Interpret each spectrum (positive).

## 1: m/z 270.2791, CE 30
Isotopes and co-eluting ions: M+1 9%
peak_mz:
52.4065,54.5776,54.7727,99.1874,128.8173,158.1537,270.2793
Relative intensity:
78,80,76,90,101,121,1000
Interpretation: Ion formula C17H36NO+; adduct and structure open. This scan alone may not settle the call. RT 189 s.

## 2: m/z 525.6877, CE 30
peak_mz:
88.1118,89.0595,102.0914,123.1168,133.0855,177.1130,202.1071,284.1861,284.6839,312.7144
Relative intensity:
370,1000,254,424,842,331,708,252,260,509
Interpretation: By mass alone: 133.0855 C6H13O3+, 123.1168 C9H15+, 102.0914 C5H12NO+, 89.0595 C4H9O2+, 88.1118 C5H14N+. Possible markers: 133.0855 (polyethylene glycol unit), 89.0595 (polyethylene glycol unit). No formula scored well. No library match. The spectrum may be mixed. RT 189 s.

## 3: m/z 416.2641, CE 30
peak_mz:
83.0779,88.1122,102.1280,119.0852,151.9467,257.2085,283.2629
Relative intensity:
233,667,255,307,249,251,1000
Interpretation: By mass alone: 119.0852 C9H11+, 102.1280 C6H16N+, 88.1122 C5H14N+. No formula scored well. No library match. The spectrum may be mixed. RT 189 s.

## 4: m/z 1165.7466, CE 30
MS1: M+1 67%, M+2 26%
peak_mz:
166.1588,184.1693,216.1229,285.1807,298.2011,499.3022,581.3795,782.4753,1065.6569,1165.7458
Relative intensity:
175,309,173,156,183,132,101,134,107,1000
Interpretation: By mass alone: 166.1588 C11H20N+. No formula scored well. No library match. RT 190 s.

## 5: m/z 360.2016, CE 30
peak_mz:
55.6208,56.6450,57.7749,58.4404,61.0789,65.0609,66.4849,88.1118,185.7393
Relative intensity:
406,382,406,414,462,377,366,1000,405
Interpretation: Best ion formula, uncertain: C17H30NO7+. Another ion of the same compound would help confirm this. Much of the strong signal is not assigned to this ion. The spectrum may be mixed. RT 190 s.

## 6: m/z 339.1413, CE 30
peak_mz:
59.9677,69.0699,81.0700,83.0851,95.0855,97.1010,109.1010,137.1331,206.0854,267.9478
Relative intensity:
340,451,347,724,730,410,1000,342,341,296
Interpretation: C15H24NaO7+; most likely C15H24O7 as [M+Na]+. No structure assigned. Another ion of the same compound would help confirm this. Estimated probability 0.75. The spectrum may be mixed. RT 191 s.
Peaks:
  137.1331 C10H17+
  109.1010 C8H13+
  97.1010 C7H13+
  95.0855 C7H11+
  83.0851 C6H11+
  81.0700 C6H9+
  69.0699 C5H9+

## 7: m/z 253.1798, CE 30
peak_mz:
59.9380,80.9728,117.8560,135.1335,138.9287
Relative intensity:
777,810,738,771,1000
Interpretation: Ion formula C15H25O3+; adduct and structure open. This scan alone may not settle the call. Much of the strong signal is not assigned to this ion. The spectrum may be mixed. RT 191 s.

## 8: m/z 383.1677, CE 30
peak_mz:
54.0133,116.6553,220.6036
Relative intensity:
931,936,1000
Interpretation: Best ion formula, uncertain: C17H28NaO8+. Another ion of the same compound would help confirm this. The spectrum may be mixed. RT 191 s.

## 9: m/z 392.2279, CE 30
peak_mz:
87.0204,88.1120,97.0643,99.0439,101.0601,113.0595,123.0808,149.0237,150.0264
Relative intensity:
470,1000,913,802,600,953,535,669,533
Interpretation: Best ion formula, uncertain: C18H34NO8+. This scan alone may not settle the call. Estimated probability 0.79. The spectrum may be mixed. RT 191 s.
Peaks:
  149.0237 C8H5O3+
  123.0808 C8H11O+
  113.0595 C6H9O2+
  101.0601 C5H9O2+
  99.0439 C5H7O2+
  97.0643 C6H9O+
  88.1120 C5H14N+

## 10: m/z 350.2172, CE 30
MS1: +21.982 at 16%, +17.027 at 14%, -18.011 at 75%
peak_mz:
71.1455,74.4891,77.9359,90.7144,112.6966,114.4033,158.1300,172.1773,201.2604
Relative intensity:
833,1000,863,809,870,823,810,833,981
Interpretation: Best ion formula, uncertain: C16H32NO7+. This scan alone may not settle the call. Much of the strong signal is not assigned to this ion. RT 191 s.

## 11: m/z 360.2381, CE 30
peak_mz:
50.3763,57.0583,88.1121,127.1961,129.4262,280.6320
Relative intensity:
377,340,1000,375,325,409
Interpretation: Ion formula C18H34NO6+; adduct and structure open. This scan alone may not settle the call. The spectrum may be mixed. RT 192 s.

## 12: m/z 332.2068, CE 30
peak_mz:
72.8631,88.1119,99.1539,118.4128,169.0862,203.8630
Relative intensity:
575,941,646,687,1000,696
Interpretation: Ion formula C16H30NO6+; adduct and structure open. This scan alone may not settle the call. Much of the strong signal is not assigned to this ion. The spectrum may be mixed. RT 192 s.

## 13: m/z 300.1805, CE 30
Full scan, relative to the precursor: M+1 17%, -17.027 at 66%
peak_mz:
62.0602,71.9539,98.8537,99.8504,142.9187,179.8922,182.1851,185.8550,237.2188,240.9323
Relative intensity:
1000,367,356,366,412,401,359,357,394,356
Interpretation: Best ion formula, uncertain: C15H26NO5+. Much of the strong signal is not assigned to this ion. RT 192 s.

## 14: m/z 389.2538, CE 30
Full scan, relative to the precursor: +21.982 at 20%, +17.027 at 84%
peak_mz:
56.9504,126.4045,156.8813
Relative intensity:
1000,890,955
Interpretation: Best ion formula, uncertain: C20H37O7+. Another ion of the same compound would help confirm this. Much of the strong signal is not assigned to this ion. RT 192 s.

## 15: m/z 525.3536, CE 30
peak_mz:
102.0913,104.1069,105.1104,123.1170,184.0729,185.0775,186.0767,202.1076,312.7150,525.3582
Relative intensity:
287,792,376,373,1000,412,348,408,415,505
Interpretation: By mass alone: 123.1170 C9H15+, 104.1069 C5H14NO+, 102.0913 C5H12NO+. Possible markers: 104.1069 (choline). No formula scored well. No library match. The spectrum may be mixed. RT 192 s.

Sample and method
Source: Caenorhabditis elegans
Acquired on: Thermo Orbitrap ID-X Tribrid
Genotype: wild type
Material: whole worms (day 1 adults)
Medium: NGM plates with OP50, 51 mM NaCl
Method: positive mode lipidomics, C18
Time: day 1 adult
Sample: sample source: C.Elegans tissue
Study: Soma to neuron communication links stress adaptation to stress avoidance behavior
